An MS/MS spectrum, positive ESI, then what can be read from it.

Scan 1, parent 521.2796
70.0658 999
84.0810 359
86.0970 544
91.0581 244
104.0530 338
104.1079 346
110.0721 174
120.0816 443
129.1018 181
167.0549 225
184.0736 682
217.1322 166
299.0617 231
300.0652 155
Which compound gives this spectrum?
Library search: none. No confident formula. Small ions: 120.0816 C8H10N+, 110.0721 C5H8N3+, 104.1079 C5H14NO+, 86.0970 C5H12N+, 84.0810 C5H10N+, 70.0658 C4H8N+. Often a marker: 120.0816 (phenylalanine immonium), 110.0721 (histidine immonium), 104.1079 (choline); isomers are possible.

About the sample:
Species named by the depositors: Rattus norvegicus
Acquired on: Thermo Q Exactive HF-X Orbitrap
Method: positive ion mode, reversed phase HSS T3
This injection: chromatography: Reversed phase; ACQUITY UPLC HSS T3 (100 x 2.1mm,1.8um); material: Rat H9C2 cell line
Data set: The metabolic effects of succinylation and desuccinylation of HADHB at lysine 292
